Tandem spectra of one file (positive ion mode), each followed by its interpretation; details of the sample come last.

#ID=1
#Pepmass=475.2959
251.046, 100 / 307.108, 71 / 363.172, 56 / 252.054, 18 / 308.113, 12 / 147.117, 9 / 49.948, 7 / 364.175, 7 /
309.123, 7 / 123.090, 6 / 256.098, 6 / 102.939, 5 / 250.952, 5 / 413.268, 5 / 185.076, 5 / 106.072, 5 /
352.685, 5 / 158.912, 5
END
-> Assigned ions: 363.172 C20H28O4P+, 307.108 C16H20O4P+. Tentatively bis(2,4-ditert-butylphenyl) hydrogen phosphate, CC(C)(C)c1ccc(OP(=O)(O)Oc2ccc(C(C)(C)C)cc2C(C)(C)C)c(C(C)(C)C)c1 (C28H43O4P, [M+H]+). Class: Organic phosphoric acids and derivatives. Retention 8.4 min.
Ranked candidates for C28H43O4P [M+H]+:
  bis(2,4-ditert-butylphenyl) hydrogen phosphate, CC(C)(C)c1ccc(OP(=O)(O)Oc2ccc(C(C)(C)C)cc2C(C)(C)C)c(C(C)(C)C)c1 (0.66)
  none of these (0.34)

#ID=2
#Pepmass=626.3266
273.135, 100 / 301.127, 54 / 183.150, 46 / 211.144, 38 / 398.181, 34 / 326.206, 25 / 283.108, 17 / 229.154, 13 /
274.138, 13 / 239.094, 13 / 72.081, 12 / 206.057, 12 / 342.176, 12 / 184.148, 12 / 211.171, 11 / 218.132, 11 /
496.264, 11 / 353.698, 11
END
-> Ion C31H44N7O7+, likely [M+H]+ of C31H43N7O7; structure open. This scan alone may not settle the call. Retention 4.9 min.

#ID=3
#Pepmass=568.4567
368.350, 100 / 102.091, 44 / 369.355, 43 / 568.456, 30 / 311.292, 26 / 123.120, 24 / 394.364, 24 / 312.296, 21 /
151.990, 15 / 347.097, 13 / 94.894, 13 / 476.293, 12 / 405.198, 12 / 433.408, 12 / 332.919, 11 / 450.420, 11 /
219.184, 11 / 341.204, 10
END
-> Best ion formula, uncertain: C33H62NO6+. This scan alone may not settle the call. Retention 8.5 min.

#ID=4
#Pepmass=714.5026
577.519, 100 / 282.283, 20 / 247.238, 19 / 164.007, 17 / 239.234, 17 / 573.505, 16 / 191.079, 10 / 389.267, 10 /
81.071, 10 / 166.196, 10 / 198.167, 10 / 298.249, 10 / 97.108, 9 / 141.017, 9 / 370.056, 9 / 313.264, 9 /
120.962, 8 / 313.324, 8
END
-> Best ion formula, uncertain: C39H73NO8P+. This scan alone may not settle the call. Retention 7.8 min.

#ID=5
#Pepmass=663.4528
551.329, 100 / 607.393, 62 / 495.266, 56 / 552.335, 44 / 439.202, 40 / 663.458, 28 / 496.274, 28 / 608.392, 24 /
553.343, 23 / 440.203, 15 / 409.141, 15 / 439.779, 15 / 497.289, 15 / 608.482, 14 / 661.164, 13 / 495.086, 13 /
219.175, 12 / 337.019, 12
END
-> Assigned ions: 607.393 C38H56O4P+, 553.343 C34H50O4P+, 551.329 C34H48O4P+, 495.266 C30H40O4P+, 439.202 C26H32O4P+, 219.175 C15H23O+. Tentatively Tris(2,4-di-tert-butylphenyl)phosphate, CC(C)(C)c1ccc(OP(=O)(Oc2ccc(C(C)(C)C)cc2C(C)(C)C)Oc2ccc(C(C)(C)C)cc2C(C)(C)C)c(C(C)(C)C)c1 or a related isomer (C42H63O4P, [M+H]+). Retention 8.1 min.
Ranked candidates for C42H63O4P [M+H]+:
  Tris(2,4-di-tert-butylphenyl)phosphate, CC(C)(C)c1ccc(OP(=O)(Oc2ccc(C(C)(C)C)cc2C(C)(C)C)Oc2ccc(C(C)(C)C)cc2C(C)(C)C)c(C(C)(C)C)c1 (0.43)
  tris(2,6-ditert-butylphenyl) phosphate, CC(C)(C)c1cccc(C(C)(C)C)c1OP(=O)(Oc1c(C(C)(C)C)cccc1C(C)(C)C)Oc1c(C(C)(C)C)cccc1C(C)(C)C (0.07)
  tris(2,5-ditert-butylphenyl) phosphate, CC(C)(C)c1ccc(C(C)(C)C)c(OP(=O)(Oc2cc(C(C)(C)C)ccc2C(C)(C)C)Oc2cc(C(C)(C)C)ccc2C(C)(C)C)c1 (0.03)
  none of these (0.47)

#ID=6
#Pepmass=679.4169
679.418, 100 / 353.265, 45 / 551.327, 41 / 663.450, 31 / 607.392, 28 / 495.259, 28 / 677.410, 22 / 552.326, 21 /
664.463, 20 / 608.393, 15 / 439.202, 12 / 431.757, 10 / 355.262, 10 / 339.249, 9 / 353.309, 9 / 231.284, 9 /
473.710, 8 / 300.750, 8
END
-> Best ion formula, uncertain: C39H60NaO8+. Another ion of the same compound would help confirm this. Some main peaks are unassigned, so the spectrum may be mixed. Retention 8.5 min.

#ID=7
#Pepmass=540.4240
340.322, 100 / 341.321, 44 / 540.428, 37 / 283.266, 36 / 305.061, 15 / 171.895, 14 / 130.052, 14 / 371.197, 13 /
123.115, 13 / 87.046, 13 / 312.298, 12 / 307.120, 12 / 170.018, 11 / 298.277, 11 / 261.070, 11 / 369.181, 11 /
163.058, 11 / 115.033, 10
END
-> Assigned ions: 340.322 C21H42NO2+, 163.058 C6H11O5+. Best ion formula, uncertain: C31H58NO6+. Some main peaks are unassigned, so the spectrum may be mixed. Retention 7.8 min.

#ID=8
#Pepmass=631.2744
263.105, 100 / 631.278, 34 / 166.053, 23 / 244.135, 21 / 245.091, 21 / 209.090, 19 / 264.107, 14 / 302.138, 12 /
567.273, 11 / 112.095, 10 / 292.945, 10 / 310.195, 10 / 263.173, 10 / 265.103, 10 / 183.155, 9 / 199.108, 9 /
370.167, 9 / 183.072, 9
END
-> Ion C26H43N6O10S+, likely [M+H]+ of C26H42N6O10S; structure open. This scan alone may not settle the call. Retention 2.3 min.
Ranked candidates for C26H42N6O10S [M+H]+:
  CS(=O)CCC(NC(=O)C1CCCN1C(=O)C(CCC(=O)O)NC(=O)C(CCCCN)NC(=O)C1CCC(=O)N1)C(=O)O (in silico) (0.17)
  none of these (0.83)

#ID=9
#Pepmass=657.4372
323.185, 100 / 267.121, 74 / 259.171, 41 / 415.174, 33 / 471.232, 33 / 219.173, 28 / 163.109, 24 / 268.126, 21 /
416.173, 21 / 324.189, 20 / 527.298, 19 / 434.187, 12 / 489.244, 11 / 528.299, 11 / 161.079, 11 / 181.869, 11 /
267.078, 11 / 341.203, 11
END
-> Main product ions: 471.232 C27H35O7+, 415.174 C23H27O7+, 323.185 C18H27O5+, 267.121 C14H19O5+, 259.171 C17H23O2+, 219.173 C15H23O+. Tentatively CC(C)(C)c1cc(CCC(=O)OCC(CO)(CO)COC(=O)CCc2cc(C(C)(C)C)c(O)c(C(C)(C)C)c2)cc(C(C)(C)C)c1O (C39H60O8, [M+H]+). Retention 8.6 min.
Ranked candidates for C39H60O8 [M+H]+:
  CC(C)(C)c1cc(CCC(=O)OCC(CO)(CO)COC(=O)CCc2cc(C(C)(C)C)c(O)c(C(C)(C)C)c2)cc(C(C)(C)C)c1O (0.60)
  CC(C)(C)c1cc(CCC(=O)OCC(C)(COC(=O)CCc2cc(C(C)(C)C)c(O)c(C(C)(C)C)c2)C(O)O)cc(C(C)(C)C)c1O (0.07)
  none of these (0.33)

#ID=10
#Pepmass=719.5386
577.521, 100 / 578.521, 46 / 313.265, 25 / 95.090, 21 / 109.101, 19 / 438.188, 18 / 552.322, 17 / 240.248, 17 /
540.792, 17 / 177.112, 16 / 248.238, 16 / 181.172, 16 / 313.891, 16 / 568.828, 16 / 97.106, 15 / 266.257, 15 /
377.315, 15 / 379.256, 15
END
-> Losses from the precursor: C2H8NO4P to 578.521. Fragments with one fitting formula: 109.101 C8H13+. Retention 6.7 min.

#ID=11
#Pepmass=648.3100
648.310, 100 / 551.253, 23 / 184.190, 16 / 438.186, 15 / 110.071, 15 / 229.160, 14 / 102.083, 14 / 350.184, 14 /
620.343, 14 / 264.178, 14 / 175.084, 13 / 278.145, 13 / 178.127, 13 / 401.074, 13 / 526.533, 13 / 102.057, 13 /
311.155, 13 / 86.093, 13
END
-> Best ion formula, uncertain: C31H43N7NaO7+. Another ion of the same compound would help confirm this. Retention 4.9 min.

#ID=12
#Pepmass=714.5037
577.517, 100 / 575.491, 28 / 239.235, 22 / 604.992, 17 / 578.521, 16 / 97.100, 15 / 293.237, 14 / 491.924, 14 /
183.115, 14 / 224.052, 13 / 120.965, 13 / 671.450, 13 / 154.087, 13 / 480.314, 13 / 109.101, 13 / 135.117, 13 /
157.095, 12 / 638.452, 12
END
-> Probably PE 32:0, C37H74NO8P, as [M+Na]+. Another ion of the same compound would help confirm this. Retention 7.3 min.

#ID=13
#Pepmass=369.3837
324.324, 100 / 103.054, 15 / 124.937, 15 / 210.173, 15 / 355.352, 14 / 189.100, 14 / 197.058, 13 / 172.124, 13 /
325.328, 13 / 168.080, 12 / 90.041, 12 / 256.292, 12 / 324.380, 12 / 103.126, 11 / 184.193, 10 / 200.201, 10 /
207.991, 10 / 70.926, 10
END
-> Losses from the precursor: C2H7N to 324.324. Fragment formulas: 324.324 C21H42NO+, 200.201 C12H26NO+. Ion C23H49N2O+, likely [M+H]+ of C23H48N2O; structure open. Retention 8.3 min.

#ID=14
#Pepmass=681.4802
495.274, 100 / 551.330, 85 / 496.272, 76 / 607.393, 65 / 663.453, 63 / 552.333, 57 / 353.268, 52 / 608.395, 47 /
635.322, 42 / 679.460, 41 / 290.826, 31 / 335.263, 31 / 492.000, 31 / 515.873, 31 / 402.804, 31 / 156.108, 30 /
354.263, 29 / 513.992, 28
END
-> Best ion formula, uncertain: C42H67NO4P+. The selected precursor is its M+1 isotope peak. Retention 8.3 min.

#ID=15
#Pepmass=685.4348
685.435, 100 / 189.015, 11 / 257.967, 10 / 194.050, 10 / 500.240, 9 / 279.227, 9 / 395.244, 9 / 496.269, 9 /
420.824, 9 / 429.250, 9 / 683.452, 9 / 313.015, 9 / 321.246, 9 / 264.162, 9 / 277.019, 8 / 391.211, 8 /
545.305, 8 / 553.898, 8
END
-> Best ion formula, uncertain: C42H63NaO4P+. Another ion of the same compound would help confirm this. Retention 7.9 min.

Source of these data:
Study organism: Homo sapiens
MS platform: maXis
Preparation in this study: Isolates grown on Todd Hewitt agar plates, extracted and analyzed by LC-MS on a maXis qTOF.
Medium: Todd Hewitt agar
Material: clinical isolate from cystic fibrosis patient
Data set: CF Strains Todd Hewitt Agar
Keywords: Cystic fibrosis, bacterial isolates
